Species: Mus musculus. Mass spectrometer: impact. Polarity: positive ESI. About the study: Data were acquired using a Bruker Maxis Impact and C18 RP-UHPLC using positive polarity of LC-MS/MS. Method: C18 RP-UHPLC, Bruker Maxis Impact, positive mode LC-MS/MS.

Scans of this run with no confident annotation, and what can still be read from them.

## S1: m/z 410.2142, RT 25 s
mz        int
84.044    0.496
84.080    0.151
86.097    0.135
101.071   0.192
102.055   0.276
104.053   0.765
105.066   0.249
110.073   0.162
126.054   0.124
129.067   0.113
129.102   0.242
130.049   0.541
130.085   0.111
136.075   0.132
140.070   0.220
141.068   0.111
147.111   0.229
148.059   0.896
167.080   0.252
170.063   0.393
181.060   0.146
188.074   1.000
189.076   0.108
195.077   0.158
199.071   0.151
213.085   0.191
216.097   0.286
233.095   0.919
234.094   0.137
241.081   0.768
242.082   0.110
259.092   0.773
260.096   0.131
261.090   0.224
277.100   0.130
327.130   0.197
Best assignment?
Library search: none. Formula: undetermined. By mass alone: 147.111 C6H15N2O2+, 130.049 C5H8NO3+, 101.071 C4H9N2O+, 84.080 C5H10N+, 84.044 C4H6NO+.

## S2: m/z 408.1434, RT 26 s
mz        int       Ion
84.045    0.259     C4H6NO+
84.081    0.115     C5H10N+
101.071   0.089
102.055   0.277     C4H8NO2+
104.052   0.625     C4H10NS+
105.064   0.254     C3H9N2O2+
120.080   0.114
122.058   0.116     C7H8NO+
129.064   0.107     C5H9N2O2+
129.101   0.233
130.050   0.336     C5H8NO3+
130.086   0.166     C6H12NO2+
136.075   0.132
140.072   0.135
147.113   0.217     C6H15N2O2+
148.060   0.501     C5H10NO4+
167.081   0.249     C8H11N2O2+
170.063   0.282     C8H12NOS+
171.075   0.073     C7H11N2O3+
181.063   0.094
185.091   0.109     C8H13N2O3+
188.074   1.000
189.078   0.136
195.075   0.145     C9H11N2O3+
198.058   0.110
199.072   0.085     C5H15N2O4S+
216.096   0.268     C8H14N3O4+
233.096   0.918
241.082   0.592     C7H17N2O5S+
259.093   0.771     C7H19N2O6S+
260.097   0.104
260.196   0.091
261.090   0.236     C13H15N3OS+•
277.101   0.086     C10H17N2O7+
345.144   0.077
371.231   0.082
Best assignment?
Likely formula C15H25N3O8S ([M+H]+, ion C15H26N3O8S+).
Candidates for C15H25N3O8S [M+H]+, with the chance of each: Met-Glu-Glu, CSCCC(N)C(=O)NC(CCC(=O)O)C(=O)NC(CCC(=O)O)C(=O)O: 0.45; none of these: 0.55

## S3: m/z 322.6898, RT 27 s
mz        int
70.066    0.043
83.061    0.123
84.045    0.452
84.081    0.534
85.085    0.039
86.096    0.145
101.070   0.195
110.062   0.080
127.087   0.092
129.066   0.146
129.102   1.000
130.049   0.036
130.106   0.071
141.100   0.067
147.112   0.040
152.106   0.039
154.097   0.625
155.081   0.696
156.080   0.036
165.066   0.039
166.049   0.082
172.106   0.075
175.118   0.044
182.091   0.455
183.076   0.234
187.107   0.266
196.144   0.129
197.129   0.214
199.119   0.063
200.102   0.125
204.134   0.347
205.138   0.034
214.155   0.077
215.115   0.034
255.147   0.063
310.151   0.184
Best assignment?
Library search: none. Formula: undetermined. By mass alone: 101.070 C4H9N2O+, 86.096 C5H12N+, 84.081 C5H10N+, 84.045 C4H6NO+.

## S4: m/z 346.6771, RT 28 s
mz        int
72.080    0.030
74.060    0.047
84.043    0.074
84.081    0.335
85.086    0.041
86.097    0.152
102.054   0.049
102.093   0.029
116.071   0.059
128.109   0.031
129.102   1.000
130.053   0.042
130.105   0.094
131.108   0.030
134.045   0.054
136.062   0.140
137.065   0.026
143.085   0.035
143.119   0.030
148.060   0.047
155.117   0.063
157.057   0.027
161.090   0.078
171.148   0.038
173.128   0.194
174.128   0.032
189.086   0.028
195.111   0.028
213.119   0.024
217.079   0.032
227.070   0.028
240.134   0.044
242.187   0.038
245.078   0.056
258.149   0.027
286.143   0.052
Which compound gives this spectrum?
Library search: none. Formula: undetermined. By mass alone: 86.097 C5H12N+, 84.081 C5H10N+, 84.043 C4H6NO+.

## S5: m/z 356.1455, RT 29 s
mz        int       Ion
60.046    0.049
72.082    0.035
84.045    0.122
84.081    0.041     C5H10N+
88.039    0.064     C3H6NO2+
102.055   0.210
110.071   0.292     C5H8N3+
119.050   0.090
123.044   0.092     C7H7O2+
127.050   0.147     C5H7N2O2+
129.065   0.090     C5H9N2O2+
136.075   1.000
137.077   0.125
140.071   0.029
145.059   0.041     C5H9N2O3+
147.043   0.142     C9H7O2+
147.075   0.255     C5H11N2O3+
148.082   0.048
156.078   0.093     C11H10N+
160.075   0.091
165.054   0.588
166.059   0.067
175.069   0.043     C6H11N2O4+
176.117   0.031
182.081   0.547     C12H10N2+•
183.086   0.061
183.122   0.042
184.107   0.034
188.070   0.081     C11H10NO2+
205.098   0.043
211.117   0.033
223.106   0.161     C11H15N2O3+
231.122   0.111     C11H19O5+
239.112   0.034
251.104   0.035
269.111   0.067     C12H17N2O5+ (loss of C3H5NO2)
Identity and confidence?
[M+H]+ of C15H21N3O7; a weak lead is Ser-Ser-Tyr, NC(CO)C(=O)NC(CO)C(=O)NC(Cc1ccc(O)cc1)C(=O)O or something close to it. Class: Polypeptides.
Candidates for C15H21N3O7 [M+H]+, with the chance of each: Ser-Ser-Tyr, NC(CO)C(=O)NC(CO)C(=O)NC(Cc1ccc(O)cc1)C(=O)O: 0.63; none of these: 0.37

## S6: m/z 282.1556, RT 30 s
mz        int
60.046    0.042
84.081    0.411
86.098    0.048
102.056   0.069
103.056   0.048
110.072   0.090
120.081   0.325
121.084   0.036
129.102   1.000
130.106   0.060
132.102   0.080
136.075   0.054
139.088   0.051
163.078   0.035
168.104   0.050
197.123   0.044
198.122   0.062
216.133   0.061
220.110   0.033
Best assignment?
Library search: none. Formula: undetermined. By mass alone: 132.102 C6H14NO2+.

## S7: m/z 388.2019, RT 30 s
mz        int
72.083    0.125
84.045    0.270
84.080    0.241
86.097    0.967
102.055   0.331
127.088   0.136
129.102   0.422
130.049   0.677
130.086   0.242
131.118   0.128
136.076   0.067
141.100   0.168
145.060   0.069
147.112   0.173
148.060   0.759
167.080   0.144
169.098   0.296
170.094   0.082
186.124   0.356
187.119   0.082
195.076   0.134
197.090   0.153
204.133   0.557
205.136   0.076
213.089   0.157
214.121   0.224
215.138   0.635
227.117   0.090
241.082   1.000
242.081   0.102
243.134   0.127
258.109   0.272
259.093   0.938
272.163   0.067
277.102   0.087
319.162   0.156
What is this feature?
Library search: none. Formula: undetermined. By mass alone: 131.118 C6H15N2O+, 130.086 C6H12NO2+, 130.049 C5H8NO3+, 102.055 C4H8NO2+, 86.097 C5H12N+, 84.080 C5H10N+, 84.045 C4H6NO+.

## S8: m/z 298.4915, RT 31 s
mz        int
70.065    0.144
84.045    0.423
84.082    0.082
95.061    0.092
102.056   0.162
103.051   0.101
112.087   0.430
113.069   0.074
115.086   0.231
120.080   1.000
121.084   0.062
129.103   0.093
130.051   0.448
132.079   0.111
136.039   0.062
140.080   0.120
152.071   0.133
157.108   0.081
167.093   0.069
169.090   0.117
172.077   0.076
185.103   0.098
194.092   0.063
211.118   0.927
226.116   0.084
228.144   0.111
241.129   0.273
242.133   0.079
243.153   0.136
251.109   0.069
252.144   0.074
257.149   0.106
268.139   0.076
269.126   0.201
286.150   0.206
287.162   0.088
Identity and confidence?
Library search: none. Formula: undetermined. By mass alone: 70.065 C4H8N+.

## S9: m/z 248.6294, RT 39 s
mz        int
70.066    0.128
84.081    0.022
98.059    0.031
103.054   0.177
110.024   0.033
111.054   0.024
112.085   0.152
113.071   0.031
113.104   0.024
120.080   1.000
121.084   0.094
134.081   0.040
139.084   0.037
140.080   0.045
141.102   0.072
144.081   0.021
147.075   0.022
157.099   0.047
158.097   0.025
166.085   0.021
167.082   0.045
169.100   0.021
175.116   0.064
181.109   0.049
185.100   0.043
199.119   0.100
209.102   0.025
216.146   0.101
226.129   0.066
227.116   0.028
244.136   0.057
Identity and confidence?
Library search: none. Formula: undetermined.

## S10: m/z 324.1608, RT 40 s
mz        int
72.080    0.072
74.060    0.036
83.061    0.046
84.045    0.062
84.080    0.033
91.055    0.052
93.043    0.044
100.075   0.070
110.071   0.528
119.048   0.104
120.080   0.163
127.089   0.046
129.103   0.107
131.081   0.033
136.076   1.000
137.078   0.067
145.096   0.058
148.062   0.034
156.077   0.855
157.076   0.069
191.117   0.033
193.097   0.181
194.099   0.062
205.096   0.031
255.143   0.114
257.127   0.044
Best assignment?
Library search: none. Formula: undetermined. By mass alone: 100.075 C5H10NO+, 91.055 C7H7+, 72.080 C4H10N+.

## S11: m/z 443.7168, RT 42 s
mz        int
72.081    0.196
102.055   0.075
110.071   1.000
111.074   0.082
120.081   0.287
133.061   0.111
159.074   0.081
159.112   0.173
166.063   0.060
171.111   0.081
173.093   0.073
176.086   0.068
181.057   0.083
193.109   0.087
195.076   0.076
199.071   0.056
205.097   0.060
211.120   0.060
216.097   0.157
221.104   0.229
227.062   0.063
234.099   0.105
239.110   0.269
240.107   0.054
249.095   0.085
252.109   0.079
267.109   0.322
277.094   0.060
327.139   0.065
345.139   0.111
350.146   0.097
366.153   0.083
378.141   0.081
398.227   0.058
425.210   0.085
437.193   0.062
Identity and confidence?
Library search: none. Formula: undetermined. By mass alone: 102.055 C4H8NO2+, 72.081 C4H10N+.

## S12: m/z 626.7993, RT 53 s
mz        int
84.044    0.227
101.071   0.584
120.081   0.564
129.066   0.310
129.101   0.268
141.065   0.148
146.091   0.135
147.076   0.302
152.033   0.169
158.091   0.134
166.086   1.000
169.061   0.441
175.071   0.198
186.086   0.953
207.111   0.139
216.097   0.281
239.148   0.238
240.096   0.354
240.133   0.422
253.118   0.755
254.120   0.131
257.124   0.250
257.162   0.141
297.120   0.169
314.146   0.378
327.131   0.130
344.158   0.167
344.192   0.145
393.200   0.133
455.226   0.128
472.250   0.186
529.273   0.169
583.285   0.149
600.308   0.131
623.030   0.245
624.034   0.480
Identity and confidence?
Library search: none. Formula: undetermined. By mass alone: 166.086 C9H12NO2+, 101.071 C4H9N2O+, 84.044 C4H6NO+.

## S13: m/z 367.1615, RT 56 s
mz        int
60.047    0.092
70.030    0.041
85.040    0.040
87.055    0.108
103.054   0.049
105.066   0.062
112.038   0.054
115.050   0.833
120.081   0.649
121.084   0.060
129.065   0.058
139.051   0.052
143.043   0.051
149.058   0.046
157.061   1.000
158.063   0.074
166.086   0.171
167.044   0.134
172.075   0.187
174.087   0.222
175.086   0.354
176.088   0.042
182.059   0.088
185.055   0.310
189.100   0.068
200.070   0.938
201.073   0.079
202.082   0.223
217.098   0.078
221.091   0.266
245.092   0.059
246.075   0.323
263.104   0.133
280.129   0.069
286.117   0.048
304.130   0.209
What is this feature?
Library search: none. Formula: undetermined. By mass alone: 166.086 C9H12NO2+, 143.043 C5H7N2O3+, 112.038 C5H6NO2+, 87.055 C3H7N2O+.

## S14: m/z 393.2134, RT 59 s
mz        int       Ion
72.081    0.031
84.044    0.051     C4H6NO+
101.069   0.035
120.080   1.000
121.083   0.107
130.049   0.483     C5H8NO3+
131.052   0.028
147.076   0.411     C5H11N2O3+
148.078   0.021
219.149   0.199
220.154   0.038
246.143   0.076     C10H20N3O4+
247.144   0.022
Best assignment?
Ion formula probably C19H29N4O5+. This scan alone may not settle the call.
Candidates for C19H28N4O5 [M+H]+, with the chance of each: Val-Phe-Gln, CC(C)C(N)C(=O)NC(Cc1ccccc1)C(=O)NC(CCC(N)=O)C(=O)O: 0.41; Phe-Val-Gln, CC(C)C(NC(=O)C(N)Cc1ccccc1)C(=O)NC(CCC(N)=O)C(=O)O: 0.06; none of these: 0.53

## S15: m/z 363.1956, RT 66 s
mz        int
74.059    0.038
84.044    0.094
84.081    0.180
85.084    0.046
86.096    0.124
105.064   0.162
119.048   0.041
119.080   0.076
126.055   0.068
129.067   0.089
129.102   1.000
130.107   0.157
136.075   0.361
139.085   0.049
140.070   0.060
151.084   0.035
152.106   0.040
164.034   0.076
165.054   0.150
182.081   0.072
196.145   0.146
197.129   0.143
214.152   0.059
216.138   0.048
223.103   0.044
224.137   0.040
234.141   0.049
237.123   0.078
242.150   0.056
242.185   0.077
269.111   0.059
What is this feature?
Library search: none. Tentative formulas, best first: C13H27N6O6+ (83% of fragment height). By mass alone: 140.070 C7H10NO2+, 105.064 C3H9N2O2+, 86.096 C5H12N+, 84.081 C5H10N+, 84.044 C4H6NO+.

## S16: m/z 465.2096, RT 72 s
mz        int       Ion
72.080    0.113     C4H10N+
84.081    0.054     C5H10N+
88.039    0.069     C3H6NO2+
120.071   0.068
129.101   0.135
153.069   0.085     C12H9+
159.077   0.069
167.082   0.083
171.076   0.629     C7H11N2O3+
172.078   0.082
184.098   0.066
191.083   0.066     C15H11+
198.126   0.071     C14H16N+
201.122   0.074     C9H17N2O3+
203.073   0.054
208.106   0.091     C10H14N3O2+
209.094   0.116     C15H13O+
212.096   0.084
219.079   1.000     C16H11O+
219.131   0.131     C9H19N2O4+
220.083   0.136
221.076   0.066
226.119   0.129
243.142   0.060     C10H19N4O3+
247.076   0.318
249.062   0.061     C15H9N2O2+
253.130   0.073     C16H17N2O+
281.123   0.061     C12H17N4O4+
442.153   0.055
What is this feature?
Ion formula probably C25H29N4O5+.
